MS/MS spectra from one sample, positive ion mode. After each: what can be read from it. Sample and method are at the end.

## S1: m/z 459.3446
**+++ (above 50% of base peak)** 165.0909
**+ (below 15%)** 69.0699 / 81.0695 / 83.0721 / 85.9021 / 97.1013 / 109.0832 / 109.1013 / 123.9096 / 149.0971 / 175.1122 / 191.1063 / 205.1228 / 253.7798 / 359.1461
Likely formula C29H46O4 ([M+H]+, ion C29H47O4+). Eluted at 518 s.
Possible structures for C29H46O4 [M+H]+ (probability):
- CC(=CCCC(C)CCCC(C)CCCC1(C)CCc2c(C)c(O)c(C)c(C)c2O1)C(=O)O (in silico): 9%
- Cc1c(C)c2c(c(C=O)c1O)CCC(C)(C(=O)CCC(C)CCCC(C)CCCC(C)C)O2: 7%
- Cc1c(C)c2c(c(C)c1OCCCCC(=O)O)CCC(C)(C=CCC(C)CCCC(C)C)O2: 4%
- not listed: 80%
Peak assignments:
- m/z 69.0699 C5H9+
- m/z 81.0695 C6H9+
- m/z 97.1013 C7H13+
- m/z 109.1013 C8H13+
- m/z 165.0909 C10H13O2+
- m/z 175.1122 C12H15O+
- m/z 191.1063 C12H15O2+
- m/z 205.1228 C13H17O2+

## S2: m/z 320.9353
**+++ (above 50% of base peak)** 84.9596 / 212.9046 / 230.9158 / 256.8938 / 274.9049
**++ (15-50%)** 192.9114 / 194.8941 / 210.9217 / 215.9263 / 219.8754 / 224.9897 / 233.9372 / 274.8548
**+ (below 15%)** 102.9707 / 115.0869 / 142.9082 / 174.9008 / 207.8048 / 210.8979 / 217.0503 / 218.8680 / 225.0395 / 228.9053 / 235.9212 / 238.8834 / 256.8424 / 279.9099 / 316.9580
Reads as inorganic or metal-containing ion. Eluted at 728 s.

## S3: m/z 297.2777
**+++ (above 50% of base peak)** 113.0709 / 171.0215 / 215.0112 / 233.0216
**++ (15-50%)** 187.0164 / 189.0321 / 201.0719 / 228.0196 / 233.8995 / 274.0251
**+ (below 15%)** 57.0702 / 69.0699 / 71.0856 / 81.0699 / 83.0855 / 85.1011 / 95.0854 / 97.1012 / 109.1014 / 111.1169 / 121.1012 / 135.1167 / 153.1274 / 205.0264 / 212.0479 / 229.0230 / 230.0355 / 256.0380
Tentative composition C19H37O2+. This spectrum alone may not be enough to confirm it. Much of the strong signal is not assigned to this ion. Eluted at 459 s.

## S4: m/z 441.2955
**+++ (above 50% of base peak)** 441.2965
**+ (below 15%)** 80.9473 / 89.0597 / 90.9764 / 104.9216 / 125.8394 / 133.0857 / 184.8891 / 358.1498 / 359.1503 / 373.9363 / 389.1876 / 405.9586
Fragments with one fitting formula: 133.0857 C6H13O3+, 89.0597 C4H9O2+. Commonly read as 133.0857 (polyethylene glycol unit), 89.0597 (polyethylene glycol unit), though other structures fit. Eluted at 488 s.

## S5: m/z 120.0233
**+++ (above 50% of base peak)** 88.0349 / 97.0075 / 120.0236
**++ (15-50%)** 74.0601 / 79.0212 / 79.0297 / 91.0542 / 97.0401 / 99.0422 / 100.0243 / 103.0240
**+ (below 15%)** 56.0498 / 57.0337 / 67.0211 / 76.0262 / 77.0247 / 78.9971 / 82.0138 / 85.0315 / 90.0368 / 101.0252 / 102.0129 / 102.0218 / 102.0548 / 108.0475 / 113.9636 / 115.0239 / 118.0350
Losses from the precursor: H2O to 102.0129. Fragments with one fitting formula: 57.0337 C3H5O+, 56.0498 C3H6N+. Eluted at 810 s.

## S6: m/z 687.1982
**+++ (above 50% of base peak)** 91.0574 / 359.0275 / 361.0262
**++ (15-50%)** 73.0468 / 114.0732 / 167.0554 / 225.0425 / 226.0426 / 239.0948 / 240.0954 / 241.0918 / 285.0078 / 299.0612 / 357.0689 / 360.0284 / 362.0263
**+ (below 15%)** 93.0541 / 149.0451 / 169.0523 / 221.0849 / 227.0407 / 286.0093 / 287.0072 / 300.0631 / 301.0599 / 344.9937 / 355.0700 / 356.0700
Reads as siloxane background ion. Eluted at 588 s.

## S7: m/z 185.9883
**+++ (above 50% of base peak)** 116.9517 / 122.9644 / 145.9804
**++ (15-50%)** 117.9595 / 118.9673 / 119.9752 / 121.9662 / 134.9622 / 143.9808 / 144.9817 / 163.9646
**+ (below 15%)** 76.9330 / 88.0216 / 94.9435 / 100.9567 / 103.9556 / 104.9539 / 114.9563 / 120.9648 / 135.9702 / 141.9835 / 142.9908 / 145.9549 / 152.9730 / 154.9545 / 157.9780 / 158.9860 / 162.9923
Reads as inorganic or metal-containing ion. Eluted at 717 s.

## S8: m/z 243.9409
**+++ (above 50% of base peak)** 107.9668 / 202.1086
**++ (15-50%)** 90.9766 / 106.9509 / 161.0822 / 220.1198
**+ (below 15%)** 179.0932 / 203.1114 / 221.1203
Probably not a sample metabolite as such: salt cluster ion, C2H2NO7Na4+. Eluted at 688 s.

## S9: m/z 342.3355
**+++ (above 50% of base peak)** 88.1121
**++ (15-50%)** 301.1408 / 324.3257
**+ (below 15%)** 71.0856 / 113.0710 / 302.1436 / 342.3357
[M+H]+ of C21H43NO2; a weak lead is 3-hydroxyhexadecanoyl amylamine, CCCCCCCCCCCCCC(O)CC(=O)NCCCCC or something close to it. Class: Fatty Acyls. Eluted at 455 s.
Possible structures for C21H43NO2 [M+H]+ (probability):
- 3-hydroxyhexadecanoyl amylamine, CCCCCCCCCCCCCC(O)CC(=O)NCCCCC: 59%
- not listed: 41%
Peak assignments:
- m/z 71.0856 C5H11+
- m/z 88.1121 C5H14N+
- m/z 324.3257 C21H42NO+ (H2O lost)
- m/z 342.3357 precursor

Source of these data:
Species: Ursus arctos
Acquired on: Q Exactive
Method: LC-MS/MS, Q Exactive, DDA
Material: feces
Extract: 50% methanol
Data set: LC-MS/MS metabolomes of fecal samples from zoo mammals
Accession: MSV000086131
